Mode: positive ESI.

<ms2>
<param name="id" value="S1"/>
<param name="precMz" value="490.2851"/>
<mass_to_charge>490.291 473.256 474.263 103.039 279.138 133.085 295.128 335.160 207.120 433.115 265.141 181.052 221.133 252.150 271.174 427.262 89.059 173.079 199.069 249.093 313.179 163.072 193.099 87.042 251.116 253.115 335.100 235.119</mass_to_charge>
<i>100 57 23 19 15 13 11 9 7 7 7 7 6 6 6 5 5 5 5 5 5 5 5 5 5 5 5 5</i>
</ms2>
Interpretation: Mass differences fit NH3 to 473.256. By mass alone: 103.039 C4H7O3+, 89.059 C4H9O2+. tR 2.7 min.

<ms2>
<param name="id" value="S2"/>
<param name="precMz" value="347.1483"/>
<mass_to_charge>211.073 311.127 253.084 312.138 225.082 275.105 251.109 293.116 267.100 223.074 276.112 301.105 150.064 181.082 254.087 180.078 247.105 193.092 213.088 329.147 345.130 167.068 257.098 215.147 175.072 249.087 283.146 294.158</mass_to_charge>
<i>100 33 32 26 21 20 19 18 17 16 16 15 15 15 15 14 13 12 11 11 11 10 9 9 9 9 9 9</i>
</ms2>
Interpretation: Ion C19H23O6+, likely [M+H]+ of C19H22O6; structure open. tR 2.5 min.
Annotated peaks: 211.073: C14H11O2+; 253.084: C16H13O3+ (C3H10O3 lost); 267.100: C17H15O3+ (C2H8O3 lost); 275.105: C19H15O2+ (H8O4 lost); 293.116: C19H17O3+ (3 H2O lost); 301.105: C17H17O5+ (C2H6O lost); 311.127: C19H19O4+ (2 H2O lost)

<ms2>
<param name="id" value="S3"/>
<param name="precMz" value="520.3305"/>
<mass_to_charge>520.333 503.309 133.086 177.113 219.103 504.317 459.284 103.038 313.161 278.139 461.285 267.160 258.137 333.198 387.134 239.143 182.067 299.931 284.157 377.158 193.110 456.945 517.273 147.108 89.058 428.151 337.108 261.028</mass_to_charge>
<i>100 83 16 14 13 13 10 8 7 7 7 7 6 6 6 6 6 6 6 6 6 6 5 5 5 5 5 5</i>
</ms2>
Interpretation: Tentative composition C22H50NO12+. This scan alone may not settle the call. tR 2.6 min.

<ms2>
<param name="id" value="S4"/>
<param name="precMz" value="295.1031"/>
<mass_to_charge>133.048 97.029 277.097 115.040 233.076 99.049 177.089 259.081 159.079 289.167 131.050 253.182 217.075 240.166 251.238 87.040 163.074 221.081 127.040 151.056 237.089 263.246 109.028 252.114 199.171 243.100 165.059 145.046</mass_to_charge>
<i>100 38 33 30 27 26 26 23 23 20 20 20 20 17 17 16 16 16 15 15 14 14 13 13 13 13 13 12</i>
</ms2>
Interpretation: Ion C11H19O9+, likely [M+H]+ of C11H18O9; structure open. tR 2.6 min.

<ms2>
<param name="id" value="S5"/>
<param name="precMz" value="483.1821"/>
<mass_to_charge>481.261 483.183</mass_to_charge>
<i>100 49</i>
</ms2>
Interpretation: The ion is C21H32NaO11+. This ion alone may not settle the call. Much of the strong signal is not assigned to this ion. tR 2.6 min.

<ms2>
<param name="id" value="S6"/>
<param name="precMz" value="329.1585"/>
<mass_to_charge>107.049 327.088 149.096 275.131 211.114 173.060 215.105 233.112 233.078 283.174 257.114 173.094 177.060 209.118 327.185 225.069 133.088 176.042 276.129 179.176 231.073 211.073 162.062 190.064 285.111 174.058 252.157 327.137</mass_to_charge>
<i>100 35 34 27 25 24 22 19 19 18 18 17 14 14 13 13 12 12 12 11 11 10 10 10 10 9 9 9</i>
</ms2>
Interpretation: Tentative composition C16H25O7+. tR 2.5 min.

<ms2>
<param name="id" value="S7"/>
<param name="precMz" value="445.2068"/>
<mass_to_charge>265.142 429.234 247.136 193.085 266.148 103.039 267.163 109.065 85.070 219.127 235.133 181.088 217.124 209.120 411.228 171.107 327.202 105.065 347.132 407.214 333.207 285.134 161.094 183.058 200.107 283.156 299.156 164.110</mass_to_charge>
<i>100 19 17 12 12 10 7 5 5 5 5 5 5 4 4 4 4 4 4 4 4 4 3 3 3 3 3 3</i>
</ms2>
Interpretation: Ion C21H33O10+, likely [M+H]+ of C21H32O10; structure open. tR 2.5 min.
Annotated peaks: 103.039: C4H7O3+; 109.065: C7H9O+; 193.085: C11H13O3+; 235.133: C14H19O3+; 265.142: C15H21O4+
Structure candidates for C21H32O10 [M+H]+, most likely first: dihydrophaseic acid 4-O-glucoside, CC(C=CC1(O)C2(C)COC1(C)CC(OC1OC(CO)C(O)C(O)C1O)C2)=CC(=O)O (20%); none of these (80%)

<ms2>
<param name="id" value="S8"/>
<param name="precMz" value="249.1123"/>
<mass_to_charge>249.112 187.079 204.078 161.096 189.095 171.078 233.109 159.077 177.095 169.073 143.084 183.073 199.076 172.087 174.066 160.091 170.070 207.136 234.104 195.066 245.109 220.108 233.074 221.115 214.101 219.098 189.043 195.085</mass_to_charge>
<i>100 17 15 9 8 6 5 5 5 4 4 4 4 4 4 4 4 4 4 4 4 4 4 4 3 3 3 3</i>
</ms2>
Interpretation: The ion is C14H17O4+. tR 2.7 min.

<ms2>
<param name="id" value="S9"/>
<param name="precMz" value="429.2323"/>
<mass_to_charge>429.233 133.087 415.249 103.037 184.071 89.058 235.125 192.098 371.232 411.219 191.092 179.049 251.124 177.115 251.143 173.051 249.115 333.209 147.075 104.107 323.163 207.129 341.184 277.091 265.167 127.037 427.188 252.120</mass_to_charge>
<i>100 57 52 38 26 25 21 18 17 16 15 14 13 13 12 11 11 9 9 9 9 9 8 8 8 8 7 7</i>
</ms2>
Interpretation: Mass differences fit H2O to 411.219. By mass alone: 147.075 C5H11N2O3+, 104.107 C5H14NO+, 103.037 C4H7O3+, 89.058 C4H9O2+. tR 2.6 min.

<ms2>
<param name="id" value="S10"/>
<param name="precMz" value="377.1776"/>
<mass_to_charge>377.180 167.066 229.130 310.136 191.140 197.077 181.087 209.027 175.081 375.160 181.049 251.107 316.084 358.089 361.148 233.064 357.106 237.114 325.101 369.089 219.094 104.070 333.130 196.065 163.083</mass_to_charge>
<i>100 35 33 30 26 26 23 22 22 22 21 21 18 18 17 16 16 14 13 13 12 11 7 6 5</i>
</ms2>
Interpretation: Tentative composition C15H30NaO9+. This ion alone may not settle the call. tR 2.6 min.

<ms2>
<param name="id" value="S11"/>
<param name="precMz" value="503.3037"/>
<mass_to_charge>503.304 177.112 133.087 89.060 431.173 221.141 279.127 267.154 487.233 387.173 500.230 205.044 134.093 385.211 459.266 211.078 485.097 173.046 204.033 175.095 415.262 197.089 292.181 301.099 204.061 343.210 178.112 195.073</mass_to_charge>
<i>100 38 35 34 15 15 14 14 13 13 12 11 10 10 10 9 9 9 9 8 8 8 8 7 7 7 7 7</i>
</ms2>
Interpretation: Likely undecaethylene glycol, OCCOCCOCCOCCOCCOCCOCCOCCOCCOCCOCCO (C22H46O12, [M+H]+). tR 2.7 min.

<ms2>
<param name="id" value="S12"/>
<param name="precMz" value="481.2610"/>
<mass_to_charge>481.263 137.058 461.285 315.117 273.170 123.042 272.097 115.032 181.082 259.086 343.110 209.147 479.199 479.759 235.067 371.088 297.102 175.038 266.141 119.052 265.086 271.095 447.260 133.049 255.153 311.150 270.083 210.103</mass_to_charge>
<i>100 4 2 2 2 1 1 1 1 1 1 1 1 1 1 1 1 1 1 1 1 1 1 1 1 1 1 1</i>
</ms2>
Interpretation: Tentative composition C20H42NaO11+. This ion alone may not settle the call. tR 2.5 min.

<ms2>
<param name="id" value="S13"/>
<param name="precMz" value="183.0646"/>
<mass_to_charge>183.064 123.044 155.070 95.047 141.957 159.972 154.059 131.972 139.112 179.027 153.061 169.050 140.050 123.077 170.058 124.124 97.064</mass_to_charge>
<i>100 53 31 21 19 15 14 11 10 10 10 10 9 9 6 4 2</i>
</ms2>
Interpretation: The ion is C9H11O4+. This scan alone may not settle the call. tR 2.7 min.

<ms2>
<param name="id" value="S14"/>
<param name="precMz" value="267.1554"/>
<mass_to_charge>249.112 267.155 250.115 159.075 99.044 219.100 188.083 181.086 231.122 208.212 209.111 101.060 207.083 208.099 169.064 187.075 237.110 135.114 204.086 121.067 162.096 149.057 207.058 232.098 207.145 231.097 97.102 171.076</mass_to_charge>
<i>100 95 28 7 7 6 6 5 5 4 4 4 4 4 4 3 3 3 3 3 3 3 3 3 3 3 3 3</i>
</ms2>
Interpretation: The ion is C13H24NaO4+. This scan alone may not settle the call. tR 2.5 min.

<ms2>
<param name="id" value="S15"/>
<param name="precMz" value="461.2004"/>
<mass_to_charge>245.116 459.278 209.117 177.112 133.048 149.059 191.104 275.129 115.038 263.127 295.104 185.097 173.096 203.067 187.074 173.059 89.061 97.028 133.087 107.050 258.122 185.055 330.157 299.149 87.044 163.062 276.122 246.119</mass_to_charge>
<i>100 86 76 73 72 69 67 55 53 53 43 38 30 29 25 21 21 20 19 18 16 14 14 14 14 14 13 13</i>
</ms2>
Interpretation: Likely CC(CCc1ccc(O)cc1)OC1OC(COC2OCC(O)(CO)C2O)C(O)C(O)C1O or a close isomer (C21H32O11, [M+H]+). tR 2.5 min.
Annotated peaks: 87.044: C4H7O2+; 89.061: C4H9O2+; 97.028: C5H5O2+; 107.050: C7H7O+; 115.038: C5H7O3+; 133.048: C5H9O4+; 149.059: C9H9O2+; 173.059: C11H9O2+; 173.096: C12H13O+; 177.112: C8H17O4+; 185.097: C13H13O+; 187.074: C12H11O2+; 209.117: C12H17O3+; 245.116: C15H17O3+; 263.127: C15H19O4+; 299.149: C15H23O6+
Structure candidates for C21H32O11 [M+H]+, most likely first: CC(CCc1ccc(O)cc1)OC1OC(COC2OCC(O)(CO)C2O)C(O)C(O)C1O (16%); none of these (84%)

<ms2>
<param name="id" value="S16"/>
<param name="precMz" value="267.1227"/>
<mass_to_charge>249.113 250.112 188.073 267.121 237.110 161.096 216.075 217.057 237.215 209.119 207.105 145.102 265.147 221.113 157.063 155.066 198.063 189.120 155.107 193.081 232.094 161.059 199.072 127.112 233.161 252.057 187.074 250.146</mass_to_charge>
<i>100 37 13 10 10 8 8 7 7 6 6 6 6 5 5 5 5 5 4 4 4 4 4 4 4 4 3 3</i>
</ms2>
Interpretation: Tentative composition C14H19O5+. tR 2.5 min.
Annotated peaks: 145.102: C11H13+; 155.107: C9H15O2+; 161.096: C11H13O+; 237.110: C13H17O4+ (CH2O lost); 249.113: C14H17O4+ (H2O lost); 267.121: C14H19O5+ precursor

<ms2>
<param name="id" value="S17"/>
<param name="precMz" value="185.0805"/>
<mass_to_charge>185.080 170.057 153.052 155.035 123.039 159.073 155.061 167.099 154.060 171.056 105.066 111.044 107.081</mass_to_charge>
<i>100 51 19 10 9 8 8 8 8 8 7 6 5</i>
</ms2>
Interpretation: Tentative composition C9H13O4+. tR 2.7 min.

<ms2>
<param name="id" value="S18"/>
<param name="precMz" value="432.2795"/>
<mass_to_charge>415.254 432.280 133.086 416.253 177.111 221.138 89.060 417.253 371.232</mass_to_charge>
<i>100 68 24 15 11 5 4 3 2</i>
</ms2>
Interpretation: Likely Nonaethylene glycol, OCCOCCOCCOCCOCCOCCOCCOCCOCCO (C18H38O10, [M+NH4]+). Class: Organooxygen compounds. tR 2.6 min.
Annotated peaks: 89.060: C4H9O2+ from *CCOCCO; 133.086: C6H13O3+ from *CCOCCOCCO; 177.111: C8H17O4+ from *CCOCCOCCOCCO; 221.138: C10H21O5+ from *CCOCCOCCOCCOCCO; 415.254: C18H39O10+ (NH3 lost); 432.280: C18H42NO10+ precursor
Structure candidates for C18H38O10 [M+NH4]+, most likely first: Nonaethylene glycol, OCCOCCOCCOCCOCCOCCOCCOCCOCCO (87%); none of these (13%)

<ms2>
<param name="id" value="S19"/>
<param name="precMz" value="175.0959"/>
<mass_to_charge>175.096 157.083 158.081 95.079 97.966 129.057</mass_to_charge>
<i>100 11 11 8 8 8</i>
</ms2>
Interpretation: Ion C8H15O4+, likely [M+H]+ of C8H14O4; structure open. tR 2.6 min.

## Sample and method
Organism or sample type: Homo sapiens
Instrument: maXis
Preparation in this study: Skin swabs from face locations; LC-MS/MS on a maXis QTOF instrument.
Sample metadata: material: facial skin swab; treatment: Colgate facial cleanser; time: day 1, 24 hours after first use
Study: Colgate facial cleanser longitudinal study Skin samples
